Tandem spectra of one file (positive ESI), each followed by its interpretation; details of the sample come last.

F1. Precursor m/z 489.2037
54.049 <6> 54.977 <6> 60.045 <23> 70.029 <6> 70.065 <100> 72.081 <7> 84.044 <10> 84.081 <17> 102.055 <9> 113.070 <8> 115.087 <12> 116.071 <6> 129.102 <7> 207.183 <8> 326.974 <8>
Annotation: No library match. No formula scored well. Fragments with one fitting formula: 129.102 C6H13N2O+, 115.087 C5H11N2O+, 113.070 C5H9N2O+, 102.055 C4H8NO2+, 84.081 C5H10N+, 84.044 C4H6NO+, 72.081 C4H10N+, 70.065 C4H8N+, 70.029 C3H4NO+, 60.045 C2H6NO+. Retention 191 s.

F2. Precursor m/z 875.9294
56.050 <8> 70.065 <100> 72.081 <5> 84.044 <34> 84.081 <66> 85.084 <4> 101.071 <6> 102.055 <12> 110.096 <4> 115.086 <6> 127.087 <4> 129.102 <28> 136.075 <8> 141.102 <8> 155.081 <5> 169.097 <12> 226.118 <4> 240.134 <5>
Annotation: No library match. No formula scored well. Fragments with one fitting formula: 169.097 C8H13N2O2+, 141.102 C7H13N2O+, 136.075 C8H10NO+, 129.102 C6H13N2O+, 115.086 C5H11N2O+, 102.055 C4H8NO2+, 101.071 C4H9N2O+, 84.081 C5H10N+, 84.044 C4H6NO+, 72.081 C4H10N+, 70.065 C4H8N+, 56.050 C3H6N+. Retention 208 s.

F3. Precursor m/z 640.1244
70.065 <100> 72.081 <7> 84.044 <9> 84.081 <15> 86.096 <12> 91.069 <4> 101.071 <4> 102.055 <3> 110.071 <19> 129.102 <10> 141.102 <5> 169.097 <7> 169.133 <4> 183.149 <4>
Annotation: Best ion formula, uncertain: C28H24ClN9NaO4S+. Retention 214 s.
Fragment ions: 70.065 = C4H8N+; 72.081 = C4H10N+; 84.044 = C4H6NO+; 84.081 = C5H10N+; 86.096 = C5H12N+; 101.071 = C4H9N2O+; 110.071 = C5H8N3+; 129.102 = C6H13N2O+; 141.102 = C7H13N2O+

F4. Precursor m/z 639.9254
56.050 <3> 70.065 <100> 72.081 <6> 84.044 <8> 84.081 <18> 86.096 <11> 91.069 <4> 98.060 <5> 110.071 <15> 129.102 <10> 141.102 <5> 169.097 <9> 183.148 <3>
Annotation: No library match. No formula scored well. Fragments with one fitting formula: 169.097 C8H13N2O2+, 141.102 C7H13N2O+, 129.102 C6H13N2O+, 110.071 C5H8N3+, 98.060 C5H8NO+, 86.096 C5H12N+, 84.081 C5H10N+, 84.044 C4H6NO+, 72.081 C4H10N+, 70.065 C4H8N+. Retention 215 s.

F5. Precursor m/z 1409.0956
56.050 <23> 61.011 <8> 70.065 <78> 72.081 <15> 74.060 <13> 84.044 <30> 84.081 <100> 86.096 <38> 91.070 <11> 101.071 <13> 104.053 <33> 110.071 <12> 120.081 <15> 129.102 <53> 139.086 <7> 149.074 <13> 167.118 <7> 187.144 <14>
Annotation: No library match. No formula scored well. Fragments with one fitting formula: 167.118 C9H15N2O+, 129.102 C6H13N2O+, 120.081 C8H10N+, 110.071 C5H8N3+, 101.071 C4H9N2O+, 86.096 C5H12N+, 84.081 C5H10N+, 84.044 C4H6NO+, 74.060 C3H8NO+, 72.081 C4H10N+, 70.065 C4H8N+, 56.050 C3H6N+. Retention 265 s.

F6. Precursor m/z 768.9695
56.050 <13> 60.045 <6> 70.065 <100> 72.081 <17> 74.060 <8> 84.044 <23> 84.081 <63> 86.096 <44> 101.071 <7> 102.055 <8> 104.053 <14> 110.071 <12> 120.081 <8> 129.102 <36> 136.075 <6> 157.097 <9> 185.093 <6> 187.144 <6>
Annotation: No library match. No formula scored well. Fragments with one fitting formula: 157.097 C7H13N2O2+, 136.075 C8H10NO+, 129.102 C6H13N2O+, 120.081 C8H10N+, 110.071 C5H8N3+, 102.055 C4H8NO2+, 101.071 C4H9N2O+, 86.096 C5H12N+, 84.081 C5H10N+, 84.044 C4H6NO+, 74.060 C3H8NO+, 72.081 C4H10N+, 70.065 C4H8N+, 60.045 C2H6NO+, 56.050 C3H6N+. Retention 269 s.

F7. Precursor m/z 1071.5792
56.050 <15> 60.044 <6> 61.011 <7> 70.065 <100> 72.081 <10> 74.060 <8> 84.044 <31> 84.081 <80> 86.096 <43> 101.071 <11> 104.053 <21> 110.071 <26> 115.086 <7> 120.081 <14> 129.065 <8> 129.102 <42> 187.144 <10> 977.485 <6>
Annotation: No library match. No formula scored well. Fragments with one fitting formula: 129.102 C6H13N2O+, 129.065 C5H9N2O2+, 120.081 C8H10N+, 115.086 C5H11N2O+, 110.071 C5H8N3+, 101.071 C4H9N2O+, 86.096 C5H12N+, 84.081 C5H10N+, 84.044 C4H6NO+, 74.060 C3H8NO+, 72.081 C4H10N+, 70.065 C4H8N+, 60.044 C2H6NO+, 56.050 C3H6N+. Retention 277 s.

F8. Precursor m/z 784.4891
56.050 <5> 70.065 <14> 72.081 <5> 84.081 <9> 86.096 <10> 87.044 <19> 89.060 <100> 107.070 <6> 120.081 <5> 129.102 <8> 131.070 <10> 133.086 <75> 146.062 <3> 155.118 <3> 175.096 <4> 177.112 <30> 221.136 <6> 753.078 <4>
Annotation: [M+NH4]+ of C34H70O18, probably HO-PEG17-OH, OCCOCCOCCOCCOCCOCCOCCOCCOCCOCCOCCOCCOCCOCCOCCOCCOCCO. Retention 279 s.
Fragment ions: 87.044 = C4H7O2+; 89.060 = C4H9O2+ (piece *CCOCCO); 107.070 = C4H11O3+ (piece *OCCOCCO); 131.070 = C6H11O3+; 133.086 = C6H13O3+ (piece *CCOCCOCCO); 175.096 = C8H15O4+; 177.112 = C8H17O4+ (piece *CCOCCOCCOCCO)
Candidates for C34H70O18 [M+NH4]+, with the chance of each: HO-PEG17-OH, OCCOCCOCCOCCOCCOCCOCCOCCOCCOCCOCCOCCOCCOCCOCCOCCOCCO (0.85); none of these (0.15)

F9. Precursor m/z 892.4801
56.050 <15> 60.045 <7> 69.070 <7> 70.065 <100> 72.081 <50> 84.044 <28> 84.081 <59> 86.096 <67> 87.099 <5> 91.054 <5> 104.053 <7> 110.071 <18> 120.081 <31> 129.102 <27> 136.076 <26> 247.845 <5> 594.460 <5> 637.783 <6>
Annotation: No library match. No formula scored well. Fragments with one fitting formula: 136.076 C8H10NO+, 129.102 C6H13N2O+, 120.081 C8H10N+, 110.071 C5H8N3+, 91.054 C7H7+, 86.096 C5H12N+, 84.081 C5H10N+, 84.044 C4H6NO+, 72.081 C4H10N+, 70.065 C4H8N+, 69.070 C5H9+, 60.045 C2H6NO+, 56.050 C3H6N+. Retention 294 s.

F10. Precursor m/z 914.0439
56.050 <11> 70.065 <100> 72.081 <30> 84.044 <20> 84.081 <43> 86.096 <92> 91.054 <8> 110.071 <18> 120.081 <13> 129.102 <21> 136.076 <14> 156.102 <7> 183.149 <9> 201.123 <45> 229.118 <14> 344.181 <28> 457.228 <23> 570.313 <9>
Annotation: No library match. No formula scored well. Fragments with one fitting formula: 156.102 C8H14NO2+, 136.076 C8H10NO+, 129.102 C6H13N2O+, 120.081 C8H10N+, 110.071 C5H8N3+, 91.054 C7H7+, 86.096 C5H12N+, 84.081 C5H10N+, 84.044 C4H6NO+, 72.081 C4H10N+, 70.065 C4H8N+, 56.050 C3H6N+. Retention 294 s.

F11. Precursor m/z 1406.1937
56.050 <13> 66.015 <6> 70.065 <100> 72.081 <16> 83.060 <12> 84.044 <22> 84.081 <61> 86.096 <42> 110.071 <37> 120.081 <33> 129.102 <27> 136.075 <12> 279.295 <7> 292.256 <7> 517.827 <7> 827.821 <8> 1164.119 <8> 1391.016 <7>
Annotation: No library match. No formula scored well. Fragments with one fitting formula: 136.075 C8H10NO+, 129.102 C6H13N2O+, 120.081 C8H10N+, 110.071 C5H8N3+, 86.096 C5H12N+, 84.081 C5H10N+, 84.044 C4H6NO+, 83.060 C4H7N2+, 72.081 C4H10N+, 70.065 C4H8N+, 56.050 C3H6N+. Retention 295 s.

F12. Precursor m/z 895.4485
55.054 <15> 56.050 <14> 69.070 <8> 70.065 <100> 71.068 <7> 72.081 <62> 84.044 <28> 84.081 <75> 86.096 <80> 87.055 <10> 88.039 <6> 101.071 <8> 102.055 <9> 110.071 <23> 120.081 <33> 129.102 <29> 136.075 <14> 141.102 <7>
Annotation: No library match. No formula scored well. Fragments with one fitting formula: 141.102 C7H13N2O+, 136.075 C8H10NO+, 129.102 C6H13N2O+, 120.081 C8H10N+, 110.071 C5H8N3+, 102.055 C4H8NO2+, 101.071 C4H9N2O+, 88.039 C3H6NO2+, 87.055 C3H7N2O+, 86.096 C5H12N+, 84.081 C5H10N+, 84.044 C4H6NO+, 72.081 C4H10N+, 70.065 C4H8N+, 69.070 C5H9+, 56.050 C3H6N+, 55.054 C4H7+. Retention 295 s.

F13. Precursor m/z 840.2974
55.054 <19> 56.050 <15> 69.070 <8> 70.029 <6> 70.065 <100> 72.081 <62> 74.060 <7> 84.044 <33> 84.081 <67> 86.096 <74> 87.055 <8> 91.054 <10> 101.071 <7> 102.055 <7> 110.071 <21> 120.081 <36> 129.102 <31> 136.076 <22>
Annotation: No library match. No formula scored well. Fragments with one fitting formula: 136.076 C8H10NO+, 129.102 C6H13N2O+, 120.081 C8H10N+, 110.071 C5H8N3+, 102.055 C4H8NO2+, 101.071 C4H9N2O+, 91.054 C7H7+, 87.055 C3H7N2O+, 86.096 C5H12N+, 84.081 C5H10N+, 84.044 C4H6NO+, 74.060 C3H8NO+, 72.081 C4H10N+, 70.065 C4H8N+, 70.029 C3H4NO+, 69.070 C5H9+, 56.050 C3H6N+, 55.054 C4H7+. Retention 296 s.

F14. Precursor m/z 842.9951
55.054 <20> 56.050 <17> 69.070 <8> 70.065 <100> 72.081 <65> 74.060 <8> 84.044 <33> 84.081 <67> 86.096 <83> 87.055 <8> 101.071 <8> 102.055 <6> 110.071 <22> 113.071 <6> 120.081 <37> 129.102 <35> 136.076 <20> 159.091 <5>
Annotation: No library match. No formula scored well. Fragments with one fitting formula: 159.091 C10H11N2+, 136.076 C8H10NO+, 129.102 C6H13N2O+, 120.081 C8H10N+, 113.071 C5H9N2O+, 110.071 C5H8N3+, 102.055 C4H8NO2+, 101.071 C4H9N2O+, 87.055 C3H7N2O+, 86.096 C5H12N+, 84.081 C5H10N+, 84.044 C4H6NO+, 74.060 C3H8NO+, 72.081 C4H10N+, 70.065 C4H8N+, 69.070 C5H9+, 56.050 C3H6N+, 55.054 C4H7+. Retention 296 s.

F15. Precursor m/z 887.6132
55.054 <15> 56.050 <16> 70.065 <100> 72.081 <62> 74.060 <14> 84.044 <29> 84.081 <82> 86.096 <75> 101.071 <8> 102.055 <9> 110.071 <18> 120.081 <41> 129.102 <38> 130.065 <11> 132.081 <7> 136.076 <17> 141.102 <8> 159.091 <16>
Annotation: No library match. No formula scored well. Fragments with one fitting formula: 159.091 C10H11N2+, 141.102 C7H13N2O+, 136.076 C8H10NO+, 132.081 C9H10N+, 130.065 C9H8N+, 129.102 C6H13N2O+, 120.081 C8H10N+, 110.071 C5H8N3+, 102.055 C4H8NO2+, 101.071 C4H9N2O+, 86.096 C5H12N+, 84.081 C5H10N+, 84.044 C4H6NO+, 74.060 C3H8NO+, 72.081 C4H10N+, 70.065 C4H8N+, 56.050 C3H6N+, 55.054 C4H7+. Retention 296 s.

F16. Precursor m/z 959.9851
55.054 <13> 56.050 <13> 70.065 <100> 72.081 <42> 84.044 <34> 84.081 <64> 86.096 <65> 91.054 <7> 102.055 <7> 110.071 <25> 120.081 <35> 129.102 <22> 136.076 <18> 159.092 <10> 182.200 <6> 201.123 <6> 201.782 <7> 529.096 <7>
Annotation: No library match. No formula scored well. Fragments with one fitting formula: 159.092 C10H11N2+, 136.076 C8H10NO+, 129.102 C6H13N2O+, 120.081 C8H10N+, 110.071 C5H8N3+, 102.055 C4H8NO2+, 91.054 C7H7+, 86.096 C5H12N+, 84.081 C5H10N+, 84.044 C4H6NO+, 72.081 C4H10N+, 70.065 C4H8N+, 56.050 C3H6N+, 55.054 C4H7+. Retention 298 s.

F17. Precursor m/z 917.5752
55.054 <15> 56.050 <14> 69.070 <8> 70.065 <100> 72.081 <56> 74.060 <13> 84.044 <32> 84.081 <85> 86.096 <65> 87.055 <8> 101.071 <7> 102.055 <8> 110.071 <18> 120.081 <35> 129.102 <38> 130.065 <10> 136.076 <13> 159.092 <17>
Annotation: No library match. No formula scored well. Fragments with one fitting formula: 159.092 C10H11N2+, 136.076 C8H10NO+, 130.065 C9H8N+, 129.102 C6H13N2O+, 120.081 C8H10N+, 110.071 C5H8N3+, 102.055 C4H8NO2+, 101.071 C4H9N2O+, 87.055 C3H7N2O+, 86.096 C5H12N+, 84.081 C5H10N+, 84.044 C4H6NO+, 74.060 C3H8NO+, 72.081 C4H10N+, 70.065 C4H8N+, 69.070 C5H9+, 56.050 C3H6N+, 55.054 C4H7+. Retention 298 s.

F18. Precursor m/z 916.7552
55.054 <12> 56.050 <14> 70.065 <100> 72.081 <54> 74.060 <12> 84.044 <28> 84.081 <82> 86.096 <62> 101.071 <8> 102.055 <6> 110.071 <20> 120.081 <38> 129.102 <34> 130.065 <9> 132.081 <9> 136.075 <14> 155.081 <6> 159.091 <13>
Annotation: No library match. No formula scored well. Fragments with one fitting formula: 159.091 C10H11N2+, 155.081 C7H11N2O2+, 136.075 C8H10NO+, 132.081 C9H10N+, 130.065 C9H8N+, 129.102 C6H13N2O+, 120.081 C8H10N+, 110.071 C5H8N3+, 102.055 C4H8NO2+, 101.071 C4H9N2O+, 86.096 C5H12N+, 84.081 C5H10N+, 84.044 C4H6NO+, 74.060 C3H8NO+, 72.081 C4H10N+, 70.065 C4H8N+, 56.050 C3H6N+, 55.054 C4H7+. Retention 298 s.

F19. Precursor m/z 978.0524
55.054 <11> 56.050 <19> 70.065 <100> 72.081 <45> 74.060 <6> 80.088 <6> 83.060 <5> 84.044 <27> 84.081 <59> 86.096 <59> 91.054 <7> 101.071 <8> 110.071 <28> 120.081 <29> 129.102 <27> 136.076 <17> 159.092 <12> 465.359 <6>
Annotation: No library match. No formula scored well. Fragments with one fitting formula: 159.092 C10H11N2+, 136.076 C8H10NO+, 129.102 C6H13N2O+, 120.081 C8H10N+, 110.071 C5H8N3+, 101.071 C4H9N2O+, 91.054 C7H7+, 86.096 C5H12N+, 84.081 C5H10N+, 84.044 C4H6NO+, 83.060 C4H7N2+, 74.060 C3H8NO+, 72.081 C4H10N+, 70.065 C4H8N+, 56.050 C3H6N+, 55.054 C4H7+. Retention 299 s.

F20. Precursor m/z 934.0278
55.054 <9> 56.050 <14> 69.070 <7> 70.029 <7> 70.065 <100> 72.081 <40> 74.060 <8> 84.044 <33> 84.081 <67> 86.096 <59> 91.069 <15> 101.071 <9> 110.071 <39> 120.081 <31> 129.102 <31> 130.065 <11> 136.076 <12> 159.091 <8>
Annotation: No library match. No formula scored well. Fragments with one fitting formula: 159.091 C10H11N2+, 136.076 C8H10NO+, 130.065 C9H8N+, 129.102 C6H13N2O+, 120.081 C8H10N+, 110.071 C5H8N3+, 101.071 C4H9N2O+, 86.096 C5H12N+, 84.081 C5H10N+, 84.044 C4H6NO+, 74.060 C3H8NO+, 72.081 C4H10N+, 70.065 C4H8N+, 70.029 C3H4NO+, 69.070 C5H9+, 56.050 C3H6N+, 55.054 C4H7+. Retention 300 s.

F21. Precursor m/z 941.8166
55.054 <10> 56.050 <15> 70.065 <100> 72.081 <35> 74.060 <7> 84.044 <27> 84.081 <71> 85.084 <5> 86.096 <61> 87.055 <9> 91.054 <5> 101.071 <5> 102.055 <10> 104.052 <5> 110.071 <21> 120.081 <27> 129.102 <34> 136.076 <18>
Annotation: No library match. No formula scored well. Fragments with one fitting formula: 136.076 C8H10NO+, 129.102 C6H13N2O+, 120.081 C8H10N+, 110.071 C5H8N3+, 102.055 C4H8NO2+, 87.055 C3H7N2O+, 86.096 C5H12N+, 84.081 C5H10N+, 84.044 C4H6NO+, 74.060 C3H8NO+, 72.081 C4H10N+, 70.065 C4H8N+, 56.050 C3H6N+, 55.054 C4H7+. Retention 300 s.

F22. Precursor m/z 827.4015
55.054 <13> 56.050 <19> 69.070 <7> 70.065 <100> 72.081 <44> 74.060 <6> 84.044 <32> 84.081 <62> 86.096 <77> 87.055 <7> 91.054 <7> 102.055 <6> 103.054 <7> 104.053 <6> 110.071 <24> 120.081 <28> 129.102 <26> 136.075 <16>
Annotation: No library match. No formula scored well. Fragments with one fitting formula: 136.075 C8H10NO+, 129.102 C6H13N2O+, 120.081 C8H10N+, 110.071 C5H8N3+, 103.054 C8H7+, 102.055 C4H8NO2+, 91.054 C7H7+, 87.055 C3H7N2O+, 86.096 C5H12N+, 84.081 C5H10N+, 84.044 C4H6NO+, 74.060 C3H8NO+, 72.081 C4H10N+, 70.065 C4H8N+, 69.070 C5H9+, 56.050 C3H6N+, 55.054 C4H7+. Retention 301 s.

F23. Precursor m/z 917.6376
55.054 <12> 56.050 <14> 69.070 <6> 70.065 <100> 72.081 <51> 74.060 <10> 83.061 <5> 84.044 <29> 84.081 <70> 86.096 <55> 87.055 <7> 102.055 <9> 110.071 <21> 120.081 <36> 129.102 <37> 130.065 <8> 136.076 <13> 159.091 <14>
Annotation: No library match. No formula scored well. Fragments with one fitting formula: 159.091 C10H11N2+, 136.076 C8H10NO+, 130.065 C9H8N+, 129.102 C6H13N2O+, 120.081 C8H10N+, 110.071 C5H8N3+, 102.055 C4H8NO2+, 87.055 C3H7N2O+, 86.096 C5H12N+, 84.081 C5H10N+, 84.044 C4H6NO+, 83.061 C4H7N2+, 74.060 C3H8NO+, 72.081 C4H10N+, 70.065 C4H8N+, 69.070 C5H9+, 56.050 C3H6N+, 55.054 C4H7+. Retention 301 s.

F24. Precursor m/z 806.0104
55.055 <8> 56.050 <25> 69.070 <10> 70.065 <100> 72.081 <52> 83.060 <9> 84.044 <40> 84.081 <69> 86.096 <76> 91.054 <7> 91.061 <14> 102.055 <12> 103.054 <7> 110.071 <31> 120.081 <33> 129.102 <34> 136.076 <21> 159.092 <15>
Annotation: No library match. No formula scored well. Fragments with one fitting formula: 159.092 C10H11N2+, 129.102 C6H13N2O+, 120.081 C8H10N+, 110.071 C5H8N3+, 103.054 C8H7+, 102.055 C4H8NO2+, 91.054 C7H7+, 86.096 C5H12N+, 84.081 C5H10N+, 84.044 C4H6NO+, 83.060 C4H7N2+, 72.081 C4H10N+, 70.065 C4H8N+, 69.070 C5H9+, 56.050 C3H6N+, 55.055 C4H7+. Retention 302 s.

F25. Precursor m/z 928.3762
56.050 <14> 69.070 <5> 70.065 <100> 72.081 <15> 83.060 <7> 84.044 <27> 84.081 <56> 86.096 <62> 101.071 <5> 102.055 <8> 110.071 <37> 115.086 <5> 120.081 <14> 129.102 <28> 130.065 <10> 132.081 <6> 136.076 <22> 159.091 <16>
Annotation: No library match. No formula scored well. Fragments with one fitting formula: 159.091 C10H11N2+, 136.076 C8H10NO+, 132.081 C9H10N+, 130.065 C9H8N+, 129.102 C6H13N2O+, 120.081 C8H10N+, 110.071 C5H8N3+, 102.055 C4H8NO2+, 101.071 C4H9N2O+, 86.096 C5H12N+, 84.081 C5H10N+, 84.044 C4H6NO+, 83.060 C4H7N2+, 72.081 C4H10N+, 70.065 C4H8N+, 69.070 C5H9+, 56.050 C3H6N+. Retention 302 s.

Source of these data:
Species: Mus musculus
MS platform: Q Exactive
Preparation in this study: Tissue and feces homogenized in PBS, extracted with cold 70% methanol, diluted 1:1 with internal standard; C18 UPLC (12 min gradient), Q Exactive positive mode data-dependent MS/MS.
Sample metadata: material: feces; genotype: wild type; extract: 70% methanol
Dataset: BAAT knockout mouse metabolome
MassIVE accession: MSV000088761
